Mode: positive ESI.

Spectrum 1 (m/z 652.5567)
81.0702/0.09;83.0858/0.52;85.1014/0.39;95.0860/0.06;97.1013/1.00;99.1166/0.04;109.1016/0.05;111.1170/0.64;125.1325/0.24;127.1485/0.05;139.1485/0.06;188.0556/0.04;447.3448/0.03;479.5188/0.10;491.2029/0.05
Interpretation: Low-mass fragments fit 125.1325 C9H17+, 111.1170 C8H15+, 97.1013 C7H13+, 85.1014 C6H13+, 83.0858 C6H11+. Ranked ion formulas (unconfirmed): C45H70N3+ 0.35. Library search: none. Retention 474 s.

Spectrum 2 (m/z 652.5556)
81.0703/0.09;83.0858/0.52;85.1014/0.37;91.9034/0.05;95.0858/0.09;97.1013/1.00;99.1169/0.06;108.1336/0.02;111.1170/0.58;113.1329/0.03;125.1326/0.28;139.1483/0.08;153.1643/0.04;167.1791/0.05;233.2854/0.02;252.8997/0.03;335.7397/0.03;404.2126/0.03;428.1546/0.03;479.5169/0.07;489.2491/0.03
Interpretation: Low-mass fragments fit 125.1326 C9H17+, 111.1170 C8H15+, 97.1013 C7H13+, 85.1014 C6H13+, 83.0858 C6H11+. Formula: undetermined. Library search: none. Retention 455 s.

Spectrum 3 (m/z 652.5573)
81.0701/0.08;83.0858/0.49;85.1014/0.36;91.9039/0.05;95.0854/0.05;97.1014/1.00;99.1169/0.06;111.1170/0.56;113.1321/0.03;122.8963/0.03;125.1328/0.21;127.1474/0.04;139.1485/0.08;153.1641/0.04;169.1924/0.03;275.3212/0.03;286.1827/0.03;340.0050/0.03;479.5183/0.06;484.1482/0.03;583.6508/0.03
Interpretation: Low-mass fragments fit 125.1328 C9H17+, 111.1170 C8H15+, 97.1014 C7H13+, 85.1014 C6H13+, 83.0858 C6H11+. Formula: undetermined. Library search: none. Retention 466 s.

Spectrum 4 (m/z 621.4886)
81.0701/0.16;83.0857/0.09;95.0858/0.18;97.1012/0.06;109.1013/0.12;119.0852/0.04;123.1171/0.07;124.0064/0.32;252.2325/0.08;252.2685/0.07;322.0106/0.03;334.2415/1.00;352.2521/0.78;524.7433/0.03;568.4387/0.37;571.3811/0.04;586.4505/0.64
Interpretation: Losses from the precursor: H2O + NH3 to 586.4505. [M+NH4]+ of C33H65NO6S; a weak lead is CCCCCCCCC=CCCCCC(O)C(=O)NC(CS(=O)(=O)O)C(O)CCCCCCCCCCCCCC or something close to it. Retention 457 s.
Candidates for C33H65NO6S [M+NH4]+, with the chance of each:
CCCCCCCCC=CCCCCC(O)C(=O)NC(CS(=O)(=O)O)C(O)CCCCCCCCCCCCCC, p=0.59
something else, p=0.41

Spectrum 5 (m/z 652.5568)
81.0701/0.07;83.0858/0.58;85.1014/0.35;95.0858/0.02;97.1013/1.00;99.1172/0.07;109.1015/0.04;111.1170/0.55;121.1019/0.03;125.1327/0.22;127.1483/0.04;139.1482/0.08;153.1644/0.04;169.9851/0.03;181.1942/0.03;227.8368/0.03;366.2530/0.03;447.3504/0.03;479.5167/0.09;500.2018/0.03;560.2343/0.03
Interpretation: Low-mass fragments fit 125.1327 C9H17+, 111.1170 C8H15+, 97.1013 C7H13+, 85.1014 C6H13+, 83.0858 C6H11+. Formula: undetermined. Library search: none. Retention 460 s.

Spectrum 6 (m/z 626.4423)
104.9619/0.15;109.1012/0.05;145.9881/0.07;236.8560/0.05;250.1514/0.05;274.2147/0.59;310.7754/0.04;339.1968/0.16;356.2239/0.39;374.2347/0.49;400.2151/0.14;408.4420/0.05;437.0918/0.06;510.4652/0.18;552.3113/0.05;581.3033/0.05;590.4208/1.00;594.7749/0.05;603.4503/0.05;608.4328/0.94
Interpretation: Losses from the precursor: H2O to 608.4328, 2 H2O to 590.4208. [M+Na]+ of C33H65NO6S; a weak lead is CCCCCCCCC=CCCCCC(O)C(=O)NC(CS(=O)(=O)O)C(O)CCCCCCCCCCCCCC or something close to it. Likely class: Fatty Acyls. This ion alone may not settle the call. Retention 458 s.

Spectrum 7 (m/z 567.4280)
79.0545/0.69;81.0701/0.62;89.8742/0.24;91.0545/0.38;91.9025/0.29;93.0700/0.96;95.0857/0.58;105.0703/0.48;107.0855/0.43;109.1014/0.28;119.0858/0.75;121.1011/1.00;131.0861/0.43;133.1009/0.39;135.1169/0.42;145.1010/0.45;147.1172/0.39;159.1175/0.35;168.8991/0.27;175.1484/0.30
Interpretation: Low-mass fragments fit 119.0858 C9H11+, 95.0857 C7H11+, 93.0700 C7H9+, 81.0701 C6H9+, 79.0545 C6H7+. Ranked ion formulas (unconfirmed): C33H59O7+ 0.26. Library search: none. Retention 472 s.

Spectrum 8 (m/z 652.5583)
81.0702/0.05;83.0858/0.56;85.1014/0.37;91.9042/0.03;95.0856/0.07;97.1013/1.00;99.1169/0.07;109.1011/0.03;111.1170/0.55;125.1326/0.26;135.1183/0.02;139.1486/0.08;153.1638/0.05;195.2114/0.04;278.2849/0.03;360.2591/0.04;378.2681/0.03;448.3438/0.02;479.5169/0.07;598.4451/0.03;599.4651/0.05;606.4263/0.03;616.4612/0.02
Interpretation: Low-mass fragments fit 125.1326 C9H17+, 111.1170 C8H15+, 97.1013 C7H13+, 85.1014 C6H13+, 83.0858 C6H11+. Formula: undetermined. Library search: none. Retention 445 s.

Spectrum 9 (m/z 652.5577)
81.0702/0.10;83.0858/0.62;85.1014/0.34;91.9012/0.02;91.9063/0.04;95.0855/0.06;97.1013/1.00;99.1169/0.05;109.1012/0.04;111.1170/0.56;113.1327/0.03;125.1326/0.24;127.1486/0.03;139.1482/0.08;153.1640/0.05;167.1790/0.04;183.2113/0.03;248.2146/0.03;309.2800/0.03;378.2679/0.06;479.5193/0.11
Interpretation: Low-mass fragments fit 125.1326 C9H17+, 111.1170 C8H15+, 97.1013 C7H13+, 85.1014 C6H13+, 83.0858 C6H11+. Formula: undetermined. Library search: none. Retention 450 s.

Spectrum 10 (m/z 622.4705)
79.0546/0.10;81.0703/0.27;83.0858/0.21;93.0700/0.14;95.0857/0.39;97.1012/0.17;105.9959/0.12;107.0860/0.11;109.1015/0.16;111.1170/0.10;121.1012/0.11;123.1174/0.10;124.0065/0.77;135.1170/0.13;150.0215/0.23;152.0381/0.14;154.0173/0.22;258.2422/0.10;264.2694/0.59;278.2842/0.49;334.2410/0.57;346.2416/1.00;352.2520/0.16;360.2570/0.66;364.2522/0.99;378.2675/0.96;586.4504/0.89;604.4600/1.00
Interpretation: Losses from the precursor: H2O to 604.4600, 2 H2O to 586.4504. Low-mass fragments fit 109.1015 C8H13+, 97.1012 C7H13+, 95.0857 C7H11+, 83.0858 C6H11+, 81.0703 C6H9+. Ranked ion formulas (unconfirmed): C33H68NO7S+ 0.35. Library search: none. Retention 475 s.

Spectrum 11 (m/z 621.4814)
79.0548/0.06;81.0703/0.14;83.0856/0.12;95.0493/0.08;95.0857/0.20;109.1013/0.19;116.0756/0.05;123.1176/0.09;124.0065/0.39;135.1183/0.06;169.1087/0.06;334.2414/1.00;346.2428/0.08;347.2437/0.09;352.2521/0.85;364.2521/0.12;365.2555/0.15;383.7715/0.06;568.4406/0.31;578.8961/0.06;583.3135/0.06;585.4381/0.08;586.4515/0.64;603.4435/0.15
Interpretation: Low-mass fragments fit 109.1013 C8H13+, 95.0857 C7H11+, 95.0493 C6H7O+, 83.0856 C6H11+, 81.0703 C6H9+. Formula: undetermined. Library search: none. Retention 469 s.

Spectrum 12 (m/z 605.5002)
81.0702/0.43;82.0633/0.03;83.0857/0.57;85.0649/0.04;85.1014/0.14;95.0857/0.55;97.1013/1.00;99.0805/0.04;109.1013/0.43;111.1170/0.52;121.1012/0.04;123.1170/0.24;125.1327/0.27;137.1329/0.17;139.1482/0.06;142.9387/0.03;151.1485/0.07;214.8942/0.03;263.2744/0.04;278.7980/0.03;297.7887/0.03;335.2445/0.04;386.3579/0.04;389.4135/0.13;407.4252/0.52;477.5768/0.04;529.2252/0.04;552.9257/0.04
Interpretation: Fragments: 407.4252 C28H55O+, 111.1170 C8H15+, 109.1013 C8H13+, 97.1013 C7H13+, 95.0857 C7H11+, 83.0857 C6H11+. [M+H]+ of C34H68O8; a weak lead is CC(O)CCCCCCCCCCCCCCCCCCCCCCCC(O)CCOC1OC(CO)C(O)C(O)C1O or something close to it. Retention 440 s.
Candidates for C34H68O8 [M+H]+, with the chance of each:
CC(O)CCCCCCCCCCCCCCCCCCCCCCCC(O)CCOC1OC(CO)C(O)C(O)C1O, p=0.55
CC(CCCCCCCCCCCCCCCCCCCCCCCC(O)CCO)OC1OC(CO)C(O)C(O)C1O (in silico), p=0.03
something else, p=0.42

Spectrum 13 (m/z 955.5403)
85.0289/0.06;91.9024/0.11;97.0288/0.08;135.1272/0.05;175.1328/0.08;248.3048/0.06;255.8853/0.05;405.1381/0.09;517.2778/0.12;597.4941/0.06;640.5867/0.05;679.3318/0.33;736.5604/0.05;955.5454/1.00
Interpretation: Low-mass fragments fit 97.0288 C5H5O2+, 85.0289 C4H5O2+. Formula: undetermined. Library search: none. Retention 464 s.

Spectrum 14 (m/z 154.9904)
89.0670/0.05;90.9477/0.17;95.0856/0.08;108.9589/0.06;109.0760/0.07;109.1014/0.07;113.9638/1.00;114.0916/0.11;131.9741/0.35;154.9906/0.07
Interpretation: Probably not a sample metabolite as such: iron adduct ion, FeC4H7N2O+. Retention 444 s.

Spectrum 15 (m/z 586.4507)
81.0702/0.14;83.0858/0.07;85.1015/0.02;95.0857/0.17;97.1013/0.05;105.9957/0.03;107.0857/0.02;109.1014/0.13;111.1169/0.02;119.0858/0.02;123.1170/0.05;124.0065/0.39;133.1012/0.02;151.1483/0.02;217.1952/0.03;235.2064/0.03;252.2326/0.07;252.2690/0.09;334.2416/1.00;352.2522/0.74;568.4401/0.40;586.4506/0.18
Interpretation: Losses from the precursor: H2O to 568.4401. Ion C33H64NO5S+, likely [M+H]+ of C33H63NO5S; structure open. Retention 467 s.
Candidates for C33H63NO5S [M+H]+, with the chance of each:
CCCC=CCC=CCCCCCCCC(=O)NC(CS(=O)(=O)O)C(O)CCCCCCCCCCCCCC, p=0.30
something else, p=0.70

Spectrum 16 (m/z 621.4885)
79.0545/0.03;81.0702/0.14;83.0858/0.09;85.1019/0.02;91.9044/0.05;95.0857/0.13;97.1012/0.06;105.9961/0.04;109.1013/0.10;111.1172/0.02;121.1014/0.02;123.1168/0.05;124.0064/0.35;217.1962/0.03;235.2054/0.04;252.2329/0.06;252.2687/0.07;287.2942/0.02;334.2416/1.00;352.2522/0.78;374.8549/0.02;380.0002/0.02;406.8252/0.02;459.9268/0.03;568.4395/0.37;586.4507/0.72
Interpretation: Losses from the precursor: H2O + NH3 to 586.4507. Fragments: 586.4507 C33H64NO5S+, 568.4395 C33H62NO4S+, 352.2522 C17H38NO4S+, 334.2416 C17H36NO3S+. [M+NH4]+ of C33H65NO6S; a weak lead is CCCCCCCCC=CCCCCC(O)C(=O)NC(CS(=O)(=O)O)C(O)CCCCCCCCCCCCCC or something close to it. Retention 463 s.
Candidates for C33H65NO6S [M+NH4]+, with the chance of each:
CCCCCCCCC=CCCCCC(O)C(=O)NC(CS(=O)(=O)O)C(O)CCCCCCCCCCCCCC, p=0.59
something else, p=0.41

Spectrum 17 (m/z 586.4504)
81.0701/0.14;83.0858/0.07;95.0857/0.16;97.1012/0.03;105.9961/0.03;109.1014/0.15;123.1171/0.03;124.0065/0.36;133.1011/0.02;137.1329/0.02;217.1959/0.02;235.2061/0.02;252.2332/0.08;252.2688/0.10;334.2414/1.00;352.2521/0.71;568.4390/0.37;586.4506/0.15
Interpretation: Losses from the precursor: H2O to 568.4390. Main product ions: 568.4390 C33H62NO4S+, 352.2521 C17H38NO4S+, 334.2414 C17H36NO3S+. Ion C33H64NO5S+, likely [M+H]+ of C33H63NO5S; structure open. Retention 456 s.
Candidates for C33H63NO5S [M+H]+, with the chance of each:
CCCC=CCC=CCCCCCCCC(=O)NC(CS(=O)(=O)O)C(O)CCCCCCCCCCCCCC, p=0.30
something else, p=0.70

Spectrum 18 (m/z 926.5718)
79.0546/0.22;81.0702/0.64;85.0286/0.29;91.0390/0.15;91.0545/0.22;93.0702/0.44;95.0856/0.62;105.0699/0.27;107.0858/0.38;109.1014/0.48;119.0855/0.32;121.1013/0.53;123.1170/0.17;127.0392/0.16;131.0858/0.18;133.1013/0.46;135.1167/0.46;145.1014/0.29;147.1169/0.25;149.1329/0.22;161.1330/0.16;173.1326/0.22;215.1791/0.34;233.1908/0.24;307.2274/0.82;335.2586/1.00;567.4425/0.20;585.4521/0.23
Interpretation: Low-mass fragments fit 135.1167 C10H15+, 133.1013 C10H13+, 109.1014 C8H13+, 95.0856 C7H11+, 81.0702 C6H9+. Formula: undetermined. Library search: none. Retention 467 s.

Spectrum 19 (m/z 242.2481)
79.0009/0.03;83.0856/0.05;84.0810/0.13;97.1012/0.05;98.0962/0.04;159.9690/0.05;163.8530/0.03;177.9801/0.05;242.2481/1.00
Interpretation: Ion C15H32NO+, likely [M+H]+ of C15H31NO; structure open. Retention 448 s.
Candidates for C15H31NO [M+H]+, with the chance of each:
octapinol, CCCC(CCC)CC1CCN(CCO)CC1, p=0.23
CCCCCCCCCCC=CCC(O)CN (in silico), p=0.03
something else, p=0.74

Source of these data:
Source given for the study: intertidal stromatolite eubacteria ensemble
Mass spectrometer: Q Exactive
Preparation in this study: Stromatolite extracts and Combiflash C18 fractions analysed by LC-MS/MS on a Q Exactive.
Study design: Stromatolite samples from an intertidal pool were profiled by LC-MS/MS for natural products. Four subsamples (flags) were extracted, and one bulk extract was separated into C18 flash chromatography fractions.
Sample: setting: intertidal pool
Dataset: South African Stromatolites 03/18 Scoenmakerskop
